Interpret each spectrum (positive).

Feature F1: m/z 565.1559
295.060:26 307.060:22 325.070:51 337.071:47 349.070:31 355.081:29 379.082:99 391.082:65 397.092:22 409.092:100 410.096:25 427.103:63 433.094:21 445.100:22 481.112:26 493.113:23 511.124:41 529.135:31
Ion formula C26H29O14+; adduct and structure open. tR 3.5 min.

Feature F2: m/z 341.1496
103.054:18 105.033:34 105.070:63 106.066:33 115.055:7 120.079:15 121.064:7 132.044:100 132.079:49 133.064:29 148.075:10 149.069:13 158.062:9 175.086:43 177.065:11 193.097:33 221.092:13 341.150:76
Ion C19H21N2O4+, likely [M+H]+ of C19H20N2O4; structure open. tR 3.6 min.
Peak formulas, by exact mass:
- 103.054 C8H7+
- 105.033 C7H5O+
- 105.070 C8H9+
- 115.055 C9H7+
- 121.064 C8H9O+
- 132.044 C8H6NO+
- 133.064 C9H9O+
- 148.075 C9H10NO+
- 175.086 C10H11N2O+
- 177.065 C9H9N2O2+
- 193.097 C10H13N2O2+
- 221.092 C11H13N2O3+
- 341.150 precursor

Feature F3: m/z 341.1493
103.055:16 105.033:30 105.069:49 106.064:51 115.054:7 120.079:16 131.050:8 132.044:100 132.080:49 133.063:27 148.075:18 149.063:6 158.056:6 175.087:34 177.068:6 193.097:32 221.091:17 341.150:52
Ion C19H21N2O4+, likely [M+H]+ of C19H20N2O4; structure open. tR 3.6 min.
Peak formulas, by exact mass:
- 105.033 C7H5O+
- 105.069 C8H9+
- 106.064 C7H8N+
- 115.054 C9H7+
- 120.079 C8H10N+
- 132.044 C8H6NO+
- 132.080 C9H10N+
- 148.075 C9H10NO+
- 175.087 C10H11N2O+
- 177.068 C14H9+
- 193.097 C10H13N2O2+
- 221.091 C11H13N2O3+
- 341.150 precursor

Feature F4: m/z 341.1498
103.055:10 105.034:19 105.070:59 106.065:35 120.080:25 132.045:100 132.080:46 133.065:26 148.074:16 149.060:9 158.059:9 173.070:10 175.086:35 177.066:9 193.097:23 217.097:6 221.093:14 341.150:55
Ion C19H21N2O4+, likely [M+H]+ of C19H20N2O4; structure open. tR 3.7 min.
Peak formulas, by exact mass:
- 105.034 C7H5O+
- 105.070 C8H9+
- 106.065 C7H8N+
- 120.080 C8H10N+
- 132.045 C8H6NO+
- 132.080 C9H10N+
- 133.065 C9H9O+
- 149.060 C9H9O2+
- 158.059 C10H8NO+
- 173.070 C10H9N2O+
- 175.086 C10H11N2O+
- 177.066 C9H9N2O2+
- 193.097 C10H13N2O2+
- 217.097 C12H13N2O2+
- 221.093 C11H13N2O3+
- 341.150 precursor

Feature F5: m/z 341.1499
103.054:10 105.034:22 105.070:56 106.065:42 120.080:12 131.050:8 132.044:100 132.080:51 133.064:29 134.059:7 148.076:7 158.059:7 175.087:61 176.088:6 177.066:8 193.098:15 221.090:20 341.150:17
Ion C19H21N2O4+, likely [M+H]+ of C19H20N2O4; structure open. tR 3.8 min.
Peak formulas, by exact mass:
- 103.054 C8H7+
- 105.034 C7H5O+
- 105.070 C8H9+
- 106.065 C7H8N+
- 120.080 C8H10N+
- 131.050 C9H7O+
- 132.044 C8H6NO+
- 132.080 C9H10N+
- 133.064 C9H9O+
- 134.059 C8H8NO+
- 148.076 C9H10NO+
- 158.059 C10H8NO+
- 175.087 C10H11N2O+
- 177.066 C9H9N2O2+
- 193.098 C10H13N2O2+
- 341.150 precursor

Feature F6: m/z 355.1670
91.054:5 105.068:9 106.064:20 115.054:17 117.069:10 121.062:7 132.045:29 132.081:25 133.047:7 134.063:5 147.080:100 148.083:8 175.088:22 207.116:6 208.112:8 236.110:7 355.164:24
Ion C20H23N2O4+, likely [M+H]+ of C20H22N2O4; structure open. tR 4.0 min.
Peak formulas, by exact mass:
- 91.054 C7H7+
- 106.064 C7H8N+
- 115.054 C9H7+
- 117.069 C9H9+
- 132.045 C8H6NO+
- 132.081 C9H10N+
- 147.080 C10H11O+
- 207.116 C16H15+
- 208.112 C15H14N+
- 355.164 precursor

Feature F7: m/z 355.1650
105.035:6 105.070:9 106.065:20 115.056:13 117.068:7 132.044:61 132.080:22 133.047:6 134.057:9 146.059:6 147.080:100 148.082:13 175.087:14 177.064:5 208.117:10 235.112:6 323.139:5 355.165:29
Ion C20H23N2O4+, likely [M+H]+ of C20H22N2O4; structure open. tR 4.1 min.
Peak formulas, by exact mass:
- 105.070 C8H9+
- 106.065 C7H8N+
- 132.044 C8H6NO+
- 132.080 C9H10N+
- 146.059 C9H8NO+
- 147.080 C10H11O+
- 175.087 C10H11N2O+
- 235.112 C17H15O+
- 323.139 C19H19N2O3+
- 355.165 precursor

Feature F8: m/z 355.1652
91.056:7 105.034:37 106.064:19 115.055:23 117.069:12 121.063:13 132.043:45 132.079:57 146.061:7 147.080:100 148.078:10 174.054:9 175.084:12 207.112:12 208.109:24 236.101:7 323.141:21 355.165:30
Ion C20H23N2O4+, likely [M+H]+ of C20H22N2O4; structure open. tR 4.2 min.
Peak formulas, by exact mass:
- 105.034 C7H5O+
- 106.064 C7H8N+
- 115.055 C9H7+
- 117.069 C9H9+
- 132.043 C8H6NO+
- 132.079 C9H10N+
- 147.080 C10H11O+
- 174.054 C10H8NO2+
- 207.112 C11H15N2O2+
- 208.109 C12H16O3+•
- 355.165 precursor

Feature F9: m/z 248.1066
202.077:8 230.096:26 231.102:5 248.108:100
Ion C17H14NO+, likely [M+H]+ of C17H13NO; structure open. tR 4.2 min.
Peak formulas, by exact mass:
- 202.077 C16H10+•
- 230.096 C17H12N+
- 231.102 C17H13N+•
- 248.108 precursor

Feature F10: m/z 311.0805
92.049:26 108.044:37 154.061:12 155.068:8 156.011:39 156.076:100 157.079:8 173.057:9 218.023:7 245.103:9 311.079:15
[M+H]+ of C12H14N4O4S, probably Sulfadimethoxine, COc1cc(NS(=O)(=O)c2ccc(N)cc2)nc(OC)n1. tR 4.4 min.
Chance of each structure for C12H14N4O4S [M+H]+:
- Sulfadimethoxine, COc1cc(NS(=O)(=O)c2ccc(N)cc2)nc(OC)n1 0.79
- sulphamoprine, COc1cc(OC)nc(NS(=O)(=O)c2ccc(N)cc2)n1 0.09
- Sulfadoxine, COc1ncnc(NS(=O)(=O)c2ccc(N)cc2)c1OC 0.05
- something else 0.07
Peak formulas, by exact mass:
- 92.049 C6H6N+
- 108.044 C6H6NO+
- 154.061 C6H8N3O2+
- 156.011 C6H6NO2S+
- 156.076 C6H10N3O2+
- 218.023 C6H8N3O4S+
- 245.103 C12H13N4O2+
- 311.079 precursor

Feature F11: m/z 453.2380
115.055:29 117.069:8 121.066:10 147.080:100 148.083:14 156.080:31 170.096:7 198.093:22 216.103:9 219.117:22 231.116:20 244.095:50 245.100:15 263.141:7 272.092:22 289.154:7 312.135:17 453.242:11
Ion formula probably C26H33N2O5+. tR 4.5 min.
Peak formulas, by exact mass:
- 115.055 C9H7+
- 117.069 C9H9+
- 147.080 C10H11O+
- 156.080 C11H10N+
- 170.096 C12H12N+
- 219.117 C17H15+
- 231.116 C18H15+
- 244.095 C14H14NO3+
- 272.092 C15H14NO4+
- 289.154 C16H21N2O3+
- 312.135 C19H20O4+•
- 453.242 precursor

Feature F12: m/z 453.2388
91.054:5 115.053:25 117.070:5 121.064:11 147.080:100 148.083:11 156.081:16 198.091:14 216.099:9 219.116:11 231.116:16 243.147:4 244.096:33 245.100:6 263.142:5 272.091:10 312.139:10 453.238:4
Ion formula probably C26H33N2O5+. tR 4.5 min.
Peak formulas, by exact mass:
- 91.054 C7H7+
- 115.053 C9H7+
- 117.070 C9H9+
- 121.064 C8H9O+
- 147.080 C10H11O+
- 156.081 C11H10N+
- 198.091 C13H12NO+
- 219.116 C17H15+
- 231.116 C18H15+
- 244.096 C14H14NO3+
- 263.142 C19H19O+
- 272.091 C15H14NO4+
- 453.238 precursor

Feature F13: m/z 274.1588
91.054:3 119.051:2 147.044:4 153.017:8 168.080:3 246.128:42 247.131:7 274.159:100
Precursor loses C2H4 to 246.128. Formula candidates: C20H20N+ (51% of fragment height). The first would be C20H19N as [M+H]+. Under C20H20N+: peaks explained: 246.128 C18H16N+, 168.080 C12H10N+, 91.054 C7H7+. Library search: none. tR 4.8 min.

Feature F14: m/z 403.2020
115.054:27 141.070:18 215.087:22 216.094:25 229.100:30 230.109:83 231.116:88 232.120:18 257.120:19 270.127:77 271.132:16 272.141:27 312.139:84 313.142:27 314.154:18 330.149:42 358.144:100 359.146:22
Ion formula probably C25H27N2O3+. tR 5.0 min.
Peak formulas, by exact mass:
- 115.054 C9H7+
- 141.070 C11H9+
- 216.094 C17H12+•
- 229.100 C18H13+
- 230.109 C18H14+•
- 231.116 C18H15+
- 257.120 C19H15N+•
- 270.127 C20H16N+
- 272.141 C20H18N+
- 312.139 C22H18NO+
- 314.154 C22H20NO+
- 330.149 C22H20NO2+
- 358.144 C23H20NO3+

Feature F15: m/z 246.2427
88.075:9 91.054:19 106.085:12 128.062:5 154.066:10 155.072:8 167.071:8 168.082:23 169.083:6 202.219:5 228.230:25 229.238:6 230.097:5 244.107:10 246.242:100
Ion formula C14H32NO2+; adduct and structure open. A better scan would help confirm this. tR 5.0 min.

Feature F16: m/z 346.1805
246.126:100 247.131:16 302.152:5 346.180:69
Ion formula probably C23H24NO2+. tR 5.1 min.
Chance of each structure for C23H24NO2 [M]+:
- CC(=O)C=C(C)OCCc1ccccc1-c1c2ccccc2cc[n+]1C 0.11
- something else 0.89
Peak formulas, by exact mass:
- 246.126 C18H16N+
- 302.152 C21H20NO+
- 346.180 precursor

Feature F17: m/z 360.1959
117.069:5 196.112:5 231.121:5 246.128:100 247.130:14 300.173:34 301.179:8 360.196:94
Ion formula probably C24H26NO2+. tR 5.3 min.
Peak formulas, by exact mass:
- 117.069 C9H9+
- 196.112 C14H14N+
- 246.128 C18H16N+
- 300.173 C22H22N+
- 360.196 precursor

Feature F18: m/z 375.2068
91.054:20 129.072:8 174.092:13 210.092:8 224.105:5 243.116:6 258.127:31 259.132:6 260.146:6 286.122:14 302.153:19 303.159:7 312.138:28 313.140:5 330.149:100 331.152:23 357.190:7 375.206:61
Ion C24H27N2O2+, likely [M+H]+ of C24H26N2O2; structure open. tR 5.3 min.
Peak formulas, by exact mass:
- 91.054 C7H7+
- 210.092 C14H12NO+
- 224.105 C15H14NO+
- 243.116 C19H15+
- 258.127 C19H16N+
- 286.122 C20H16NO+
- 302.153 C21H20NO+
- 312.138 C22H18NO+
- 330.149 C22H20NO2+
- 375.206 precursor

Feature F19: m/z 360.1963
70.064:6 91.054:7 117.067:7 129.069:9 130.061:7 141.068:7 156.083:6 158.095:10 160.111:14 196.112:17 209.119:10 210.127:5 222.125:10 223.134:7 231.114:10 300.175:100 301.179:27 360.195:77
Ion formula probably C24H26NO2+. tR 5.4 min.
Chance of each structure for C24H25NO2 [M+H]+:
- Norendoxifen, CCC(=C(c1ccc(O)cc1)c1ccc(OCCN)cc1)c1ccccc1 0.27
- O=C(O)CCC1=CC(n2c(-c3ccccc3)cc3c2CCCC3)C=CC=C1 0.07
- something else 0.66
Peak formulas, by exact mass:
- 91.054 C7H7+
- 129.069 C10H9+
- 158.095 C11H12N+
- 160.111 C11H14N+
- 196.112 C14H14N+
- 209.119 C15H15N+•
- 210.127 C15H16N+
- 300.175 C22H22N+
- 360.195 precursor

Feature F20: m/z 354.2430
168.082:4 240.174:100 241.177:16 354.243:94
Ion formula probably C23H32NO2+. tR 6.0 min.
Peak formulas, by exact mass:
- 240.174 C17H22N+
- 354.243 precursor

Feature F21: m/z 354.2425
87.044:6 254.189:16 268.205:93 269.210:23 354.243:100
Ion formula probably C23H32NO2+. A better scan would help confirm this. tR 6.1 min.
Peak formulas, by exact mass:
- 87.044 C4H7O2+
- 254.189 C18H24N+
- 268.205 C19H26N+
- 354.243 precursor

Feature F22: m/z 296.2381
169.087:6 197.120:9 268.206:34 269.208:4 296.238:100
Ion formula C21H30N+; adduct and structure open. A better scan would help confirm this. tR 6.2 min.
Peak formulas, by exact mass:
- 197.120 C14H15N+•
- 268.206 C19H26N+
- 296.238 precursor

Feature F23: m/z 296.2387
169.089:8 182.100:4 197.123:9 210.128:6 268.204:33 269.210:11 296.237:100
Ion formula C21H30N+; adduct and structure open. A better scan would help confirm this. tR 6.3 min.
Peak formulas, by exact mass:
- 169.089 C12H11N+•
- 210.128 C15H16N+
- 268.204 C19H26N+
- 296.237 precursor

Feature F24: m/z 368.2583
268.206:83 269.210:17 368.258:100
Formula candidates: C24H34NO2+ (67% of fragment height). The first would be C24H33NO2 as [M+H]+. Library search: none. tR 6.4 min.

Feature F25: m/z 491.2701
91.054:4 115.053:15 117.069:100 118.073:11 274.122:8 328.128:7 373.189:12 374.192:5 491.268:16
Fragments with one fitting formula: 117.069 C9H9+, 115.053 C9H7+. Formula: undetermined. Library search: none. tR 6.5 min.

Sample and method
Source given for the study: food fermentation metagenome
Acquired on: maXis
Preparation in this study: Standard ethanol extraction of foods; C18 reversed-phase UHPLC on Bruker maXis Impact QTOF, positive polarity data-dependent MS/MS.
Study design: Global FoodOmics study of food samples including chocolate, tea, egg, dairy and others from a plate of fermented or ethanol-extracted foods. Runs are different food items analysed by LC-MS/MS, plus solvent blanks and standards. The design is a survey of food types rather than a treatment comparison.
Sample metadata: method: C18 RP-UHPLC, positive mode, maXis Impact; food item: market spice; extract: ethanol; material: plant
Project: GFOP - Food - Plate6 chocolate tea egg
Accession: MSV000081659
